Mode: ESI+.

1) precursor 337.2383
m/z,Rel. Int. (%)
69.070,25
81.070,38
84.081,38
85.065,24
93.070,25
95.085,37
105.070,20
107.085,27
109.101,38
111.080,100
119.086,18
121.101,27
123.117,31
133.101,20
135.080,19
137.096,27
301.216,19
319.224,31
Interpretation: By mass alone: 123.117 C9H15+, 119.086 C9H11+, 109.101 C8H13+, 107.085 C8H11+, 105.070 C8H9+, 95.085 C7H11+, 93.070 C7H9+, 84.081 C5H10N+, 81.070 C6H9+, 69.070 C5H9+. Possible markers: 84.081 (lysine or pipecolate immonium). RT = 3.0 min

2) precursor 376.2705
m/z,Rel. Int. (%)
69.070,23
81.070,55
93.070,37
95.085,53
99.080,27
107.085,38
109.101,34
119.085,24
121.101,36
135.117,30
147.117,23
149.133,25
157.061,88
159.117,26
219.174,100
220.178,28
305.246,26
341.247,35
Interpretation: By mass alone: 159.117 C12H15+, 149.133 C11H17+, 147.117 C11H15+, 135.117 C10H15+, 119.085 C9H11+, 109.101 C8H13+, 107.085 C8H11+, 95.085 C7H11+, 93.070 C7H9+, 81.070 C6H9+, 69.070 C5H9+. RT = 3.5 min

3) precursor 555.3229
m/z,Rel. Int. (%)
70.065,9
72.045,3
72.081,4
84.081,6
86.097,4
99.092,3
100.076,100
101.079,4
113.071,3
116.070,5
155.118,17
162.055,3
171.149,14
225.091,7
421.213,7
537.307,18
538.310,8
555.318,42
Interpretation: By mass alone: 116.070 C5H10NO2+, 84.081 C5H10N+, 70.065 C4H8N+. RT = 2.0 min

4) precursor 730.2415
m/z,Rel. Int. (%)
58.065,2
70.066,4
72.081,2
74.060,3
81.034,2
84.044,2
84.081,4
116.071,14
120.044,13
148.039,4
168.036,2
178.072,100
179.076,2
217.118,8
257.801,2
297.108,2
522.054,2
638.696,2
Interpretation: Tentative composition C30H36N9O13+. Estimated probability 0.74. RT = 1.5 min.
Peaks: 116.071 = C5H10NO2+; 120.044 = C7H6NO+; 148.039 = C8H6NO2+; 178.072 = C7H8N5O+

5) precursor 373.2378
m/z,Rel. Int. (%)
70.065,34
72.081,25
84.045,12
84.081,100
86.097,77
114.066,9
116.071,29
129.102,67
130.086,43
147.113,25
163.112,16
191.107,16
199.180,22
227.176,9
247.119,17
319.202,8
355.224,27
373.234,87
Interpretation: By mass alone: 116.071 C5H10NO2+, 86.097 C5H12N+, 84.081 C5H10N+, 84.045 C4H6NO+, 72.081 C4H10N+, 70.065 C4H8N+. Possible markers: 86.097 (leucine or isoleucine immonium), 84.081 (lysine or pipecolate immonium), 70.065 (proline immonium). RT = 1.5 min

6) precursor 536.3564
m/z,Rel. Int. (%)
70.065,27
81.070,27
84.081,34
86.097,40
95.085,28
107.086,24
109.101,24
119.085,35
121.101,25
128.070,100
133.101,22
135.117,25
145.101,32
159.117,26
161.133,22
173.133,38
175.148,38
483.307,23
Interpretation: The ion is C30H50NO7+. A better scan would help confirm this. Estimated probability 0.96. RT = 3.5 min.
Peaks: 81.070 = C6H9+; 95.085 = C7H11+; 107.086 = C8H11+; 109.101 = C8H13+; 119.085 = C9H11+; 135.117 = C10H15+; 145.101 = C11H13+; 159.117 = C12H15+; 161.133 = C12H17+; 173.133 = C13H17+; 175.148 = C13H19+; 483.307 = C30H43O5+ (loss of 2 H2O + NH3)

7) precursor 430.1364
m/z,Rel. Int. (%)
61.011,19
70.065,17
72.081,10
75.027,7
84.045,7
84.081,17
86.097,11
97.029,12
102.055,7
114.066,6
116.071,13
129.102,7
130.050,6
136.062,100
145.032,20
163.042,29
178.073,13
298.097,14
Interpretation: Ion C16H24N5O7S+, likely [M+H]+ of C16H23N5O7S; structure open. Class: 5'-deoxyribonucleosides. Estimated probability 0.86. RT = 1.5 min.
Peaks: 61.011 = C2H5S+; 70.065 = C4H8N+; 72.081 = C4H10N+; 75.027 = C3H7S+; 84.045 = C4H6NO+; 84.081 = C5H10N+; 86.097 = C5H12N+; 97.029 = C5H5O2+; 102.055 = C4H8NO2+; 114.066 = C4H8N3O+; 116.071 = C5H10NO2+; 129.102 = C6H13N2O+; 130.050 = C5H8NO3+; 136.062 = C5H6N5+; 145.032 = C6H9O2S+; 163.042 = C6H11O3S+; 178.073 = C7H8N5O+; 298.097 = C11H16N5O3S+ (loss of C5H8O4)
Structure candidates for C16H23N5O7S [M+H]+, most likely first: 20% CSCC1OC(n2cnc3c(NC4OC(CO)C(O)C4O)ncnc32)C(O)C1O (in silico); 80% not listed

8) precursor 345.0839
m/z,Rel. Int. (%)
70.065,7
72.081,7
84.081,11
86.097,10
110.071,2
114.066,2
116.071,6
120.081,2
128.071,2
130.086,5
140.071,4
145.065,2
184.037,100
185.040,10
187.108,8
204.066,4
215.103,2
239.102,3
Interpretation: Formula candidates: C13H18N2O7P+, score 0.28. By mass alone: 116.071 C5H10NO2+, 86.097 C5H12N+, 84.081 C5H10N+, 72.081 C4H10N+, 70.065 C4H8N+. RT = 2.0 min

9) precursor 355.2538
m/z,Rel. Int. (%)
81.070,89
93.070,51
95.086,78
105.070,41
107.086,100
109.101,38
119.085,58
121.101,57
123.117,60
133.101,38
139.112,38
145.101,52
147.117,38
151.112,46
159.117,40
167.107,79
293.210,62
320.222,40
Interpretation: By mass alone: 151.112 C10H15O+, 147.117 C11H15+, 145.101 C11H13+, 123.117 C9H15+, 119.085 C9H11+, 109.101 C8H13+, 107.086 C8H11+, 105.070 C8H9+, 95.086 C7H11+, 93.070 C7H9+, 81.070 C6H9+. RT = 3.5 min

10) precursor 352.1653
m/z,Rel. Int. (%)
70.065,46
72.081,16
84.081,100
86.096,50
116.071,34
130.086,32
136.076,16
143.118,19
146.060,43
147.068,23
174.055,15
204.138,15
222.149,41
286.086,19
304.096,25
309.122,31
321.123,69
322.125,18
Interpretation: Formula candidates: C20H22N3O3+, score 0.55. Top candidate: [M+H]+ of C20H21N3O3. Under C20H22N3O3+: peaks explained: 321.123 C19H17N2O3+, 309.122 C18H17N2O3+, 204.138 C13H18NO+, 174.055 C10H8NO2+, 146.060 C9H8NO+, 143.118 C7H15N2O+, 136.076 C8H10NO+, 130.086 C6H12NO2+, 116.071 C5H10NO2+, 86.096 C5H12N+, 84.081 C5H10N+, 72.081 C4H10N+, 70.065 C4H8N+. Losses from the precursor: CH5N to 321.123. RT = 1.8 min

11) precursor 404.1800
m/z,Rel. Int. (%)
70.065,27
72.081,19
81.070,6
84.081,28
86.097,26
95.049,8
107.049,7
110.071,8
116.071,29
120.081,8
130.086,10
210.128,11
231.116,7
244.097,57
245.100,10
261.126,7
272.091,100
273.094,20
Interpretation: Formula candidates: C20H26N3O6+, score 0.13. By mass alone: 120.081 C8H10N+, 116.071 C5H10NO2+, 86.097 C5H12N+, 84.081 C5H10N+, 81.070 C6H9+, 72.081 C4H10N+, 70.065 C4H8N+. Possible markers: 86.097 (leucine or isoleucine immonium), 84.081 (lysine or pipecolate immonium), 70.065 (proline immonium). RT = 2.5 min

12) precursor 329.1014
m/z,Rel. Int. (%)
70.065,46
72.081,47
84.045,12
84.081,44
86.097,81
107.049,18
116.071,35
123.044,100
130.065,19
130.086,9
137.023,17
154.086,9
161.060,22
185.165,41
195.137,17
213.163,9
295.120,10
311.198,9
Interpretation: By mass alone: 130.065 C9H8N+, 116.071 C5H10NO2+, 86.097 C5H12N+, 84.081 C5H10N+, 84.045 C4H6NO+, 72.081 C4H10N+, 70.065 C4H8N+. Possible markers: 130.065 (indole methylene), 86.097 (leucine or isoleucine immonium), 84.081 (lysine or pipecolate immonium). RT = 1.9 min

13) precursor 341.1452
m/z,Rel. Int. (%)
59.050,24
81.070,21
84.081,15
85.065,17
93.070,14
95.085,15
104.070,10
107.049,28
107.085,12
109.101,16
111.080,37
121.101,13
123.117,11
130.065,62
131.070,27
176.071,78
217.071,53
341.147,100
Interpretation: By mass alone: 130.065 C9H8N+, 123.117 C9H15+, 109.101 C8H13+, 107.085 C8H11+, 104.070 C4H10NO2+, 95.085 C7H11+, 93.070 C7H9+, 84.081 C5H10N+, 81.070 C6H9+, 59.050 C3H7O+. Possible markers: 130.065 (indole methylene), 84.081 (lysine or pipecolate immonium). RT = 3.0 min

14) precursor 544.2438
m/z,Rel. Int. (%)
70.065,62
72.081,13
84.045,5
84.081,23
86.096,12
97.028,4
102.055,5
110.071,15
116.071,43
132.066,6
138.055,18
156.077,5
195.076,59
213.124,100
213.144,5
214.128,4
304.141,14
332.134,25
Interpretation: By mass alone: 132.066 C5H10NO3+, 116.071 C5H10NO2+, 86.096 C5H12N+, 84.081 C5H10N+, 84.045 C4H6NO+, 72.081 C4H10N+, 70.065 C4H8N+. Possible markers: 84.081 (lysine or pipecolate immonium), 70.065 (proline immonium). RT = 1.5 min

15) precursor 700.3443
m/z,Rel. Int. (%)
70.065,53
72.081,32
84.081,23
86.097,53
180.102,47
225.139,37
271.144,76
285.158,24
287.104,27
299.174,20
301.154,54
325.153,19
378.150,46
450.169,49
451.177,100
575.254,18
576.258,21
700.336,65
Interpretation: By mass alone: 86.097 C5H12N+, 84.081 C5H10N+, 72.081 C4H10N+, 70.065 C4H8N+. Possible markers: 86.097 (leucine or isoleucine immonium), 84.081 (lysine or pipecolate immonium), 70.065 (proline immonium). RT = 3.2 min

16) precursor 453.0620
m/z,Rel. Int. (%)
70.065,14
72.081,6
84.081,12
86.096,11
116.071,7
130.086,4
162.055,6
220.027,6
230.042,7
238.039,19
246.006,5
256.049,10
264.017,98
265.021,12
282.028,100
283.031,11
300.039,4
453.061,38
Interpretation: Formula candidates: C15H21N2O10S2+, score 0.16. By mass alone: 116.071 C5H10NO2+, 86.096 C5H12N+, 84.081 C5H10N+, 72.081 C4H10N+, 70.065 C4H8N+. RT = 1.6 min

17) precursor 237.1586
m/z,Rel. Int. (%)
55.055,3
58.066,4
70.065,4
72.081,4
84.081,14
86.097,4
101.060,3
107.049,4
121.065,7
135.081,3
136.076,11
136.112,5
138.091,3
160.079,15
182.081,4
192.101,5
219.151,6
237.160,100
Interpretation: Tentative composition C13H21N2O2+. A better scan would help confirm this. Estimated probability 0.83. RT = 1.8 min.
Peaks: 55.055 = C4H7+ (loss of C9H14N2O2); 58.066 = C3H8N+ (loss of C10H13NO2); 70.065 = C4H8N+ (loss of C9H13NO2); 72.081 = C4H10N+ (loss of C9H11NO2); 84.081 = C5H10N+ (loss of C8H11NO2); 86.097 = C5H12N+ (loss of C8H9NO2); 101.060 = C5H9O2+ (loss of C8H12N2); 107.049 = C7H7O+ (loss of C6H14N2O); 121.065 = C8H9O+ (loss of C5H12N2O); 135.081 = C9H11O+ (loss of C4H10N2O); 136.076 = C8H10NO+ (loss of C5H11NO); 136.112 = C9H14N+ (loss of C4H7NO2); 138.091 = C8H12NO+ (loss of C5H9NO); 192.101 = C11H14NO2+ (loss of C2H7N); 237.160 = C13H21N2O2+ precursor

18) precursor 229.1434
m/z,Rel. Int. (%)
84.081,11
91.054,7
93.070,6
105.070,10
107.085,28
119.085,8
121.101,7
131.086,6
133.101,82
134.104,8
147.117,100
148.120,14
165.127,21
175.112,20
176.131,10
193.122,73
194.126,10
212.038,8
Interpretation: Losses from the precursor: 2 H2O to 193.122, 3 H2O to 175.112, CH2O2 + H2O to 165.127. By mass alone: 107.085 C8H11+, 93.070 C7H9+, 84.081 C5H10N+. RT = 2.2 min

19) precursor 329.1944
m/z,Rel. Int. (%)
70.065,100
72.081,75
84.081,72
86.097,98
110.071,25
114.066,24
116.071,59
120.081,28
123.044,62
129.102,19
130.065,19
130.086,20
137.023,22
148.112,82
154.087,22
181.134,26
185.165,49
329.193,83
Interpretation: By mass alone: 154.087 C8H12NO2+, 148.112 C10H14N+, 130.065 C9H8N+, 120.081 C8H10N+, 116.071 C5H10NO2+, 86.097 C5H12N+, 84.081 C5H10N+, 72.081 C4H10N+, 70.065 C4H8N+. Possible markers: 130.065 (indole methylene), 120.081 (phenylalanine immonium), 86.097 (leucine or isoleucine immonium). RT = 1.9 min

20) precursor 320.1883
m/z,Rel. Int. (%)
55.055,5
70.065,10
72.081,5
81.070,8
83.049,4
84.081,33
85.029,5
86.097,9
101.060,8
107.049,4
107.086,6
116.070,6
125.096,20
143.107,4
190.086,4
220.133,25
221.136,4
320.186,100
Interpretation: Tentative composition C18H26NO4+. Estimated probability 0.64. RT = 2.1 min.
Peaks: 55.055 = C4H7+; 70.065 = C4H8N+; 72.081 = C4H10N+; 81.070 = C6H9+; 83.049 = C5H7O+; 84.081 = C5H10N+; 85.029 = C4H5O2+; 86.097 = C5H12N+; 101.060 = C5H9O2+; 107.049 = C7H7O+; 107.086 = C8H11+; 116.070 = C5H10NO2+; 125.096 = C8H13O+ (loss of C10H13NO3); 143.107 = C8H15O2+ (loss of C10H11NO2); 190.086 = C11H12NO2+ (loss of C7H14O2); 220.133 = C13H18NO2+ (loss of C5H8O2); 320.186 = C18H26NO4+ precursor

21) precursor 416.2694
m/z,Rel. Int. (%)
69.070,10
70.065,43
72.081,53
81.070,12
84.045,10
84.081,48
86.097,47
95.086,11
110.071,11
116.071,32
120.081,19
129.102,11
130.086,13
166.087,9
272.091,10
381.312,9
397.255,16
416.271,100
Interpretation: By mass alone: 120.081 C8H10N+, 116.071 C5H10NO2+, 95.086 C7H11+, 86.097 C5H12N+, 84.081 C5H10N+, 84.045 C4H6NO+, 81.070 C6H9+, 72.081 C4H10N+, 70.065 C4H8N+, 69.070 C5H9+. Possible markers: 120.081 (phenylalanine immonium), 86.097 (leucine or isoleucine immonium), 84.081 (lysine or pipecolate immonium). RT = 2.6 min

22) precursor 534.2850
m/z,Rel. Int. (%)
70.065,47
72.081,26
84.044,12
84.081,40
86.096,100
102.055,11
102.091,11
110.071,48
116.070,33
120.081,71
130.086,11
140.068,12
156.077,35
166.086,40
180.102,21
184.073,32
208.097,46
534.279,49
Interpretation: Formula candidates: C27H45NNaO6S+, score 0.15. By mass alone: 120.081 C8H10N+, 116.070 C5H10NO2+, 102.055 C4H8NO2+, 86.096 C5H12N+, 84.081 C5H10N+, 84.044 C4H6NO+, 72.081 C4H10N+, 70.065 C4H8N+. Possible markers: 120.081 (phenylalanine immonium), 84.081 (lysine or pipecolate immonium), 70.065 (proline immonium). RT = 2.8 min

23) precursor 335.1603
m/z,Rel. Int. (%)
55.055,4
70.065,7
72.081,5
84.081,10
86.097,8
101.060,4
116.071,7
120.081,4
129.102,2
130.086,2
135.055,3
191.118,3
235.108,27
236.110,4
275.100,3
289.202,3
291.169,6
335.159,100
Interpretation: Formula candidates: C17H23N2O5+, score 0.76. Top candidate: [M+H]+ of C17H22N2O5. Under C17H23N2O5+: assigned ions: 291.169 C16H23N2O3+, 235.108 C12H15N2O3+, 191.118 C11H15N2O+, 135.055 C7H7N2O+, 130.086 C6H12NO2+, 129.102 C6H13N2O+, 120.081 C8H10N+, 116.071 C5H10NO2+, 101.060 C5H9O2+, 86.097 C5H12N+, 84.081 C5H10N+, 72.081 C4H10N+, 70.065 C4H8N+, 55.055 C4H7+. Losses from the precursor: CO2 to 291.169. RT = 1.9 min

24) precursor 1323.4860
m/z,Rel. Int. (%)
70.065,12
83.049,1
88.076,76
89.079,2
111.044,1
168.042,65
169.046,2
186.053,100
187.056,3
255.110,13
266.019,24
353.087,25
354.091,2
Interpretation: By mass alone: 88.076 C4H10NO+, 70.065 C4H8N+. RT = 2.7 min

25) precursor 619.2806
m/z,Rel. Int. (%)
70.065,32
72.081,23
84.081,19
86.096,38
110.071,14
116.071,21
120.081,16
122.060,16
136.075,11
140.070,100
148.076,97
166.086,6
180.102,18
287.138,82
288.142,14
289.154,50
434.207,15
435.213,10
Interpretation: By mass alone: 120.081 C8H10N+, 116.071 C5H10NO2+, 86.096 C5H12N+, 84.081 C5H10N+, 72.081 C4H10N+, 70.065 C4H8N+. Possible markers: 120.081 (phenylalanine immonium), 86.096 (leucine or isoleucine immonium), 84.081 (lysine or pipecolate immonium). RT = 3.0 min

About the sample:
Species: Mus musculus
MS platform: Q Exactive
Study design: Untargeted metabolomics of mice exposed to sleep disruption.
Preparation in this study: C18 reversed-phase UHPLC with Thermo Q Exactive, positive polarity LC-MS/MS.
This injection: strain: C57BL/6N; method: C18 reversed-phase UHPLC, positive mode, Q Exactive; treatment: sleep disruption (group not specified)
Project: ONR MouseStudy
Tags: Sleep disruption
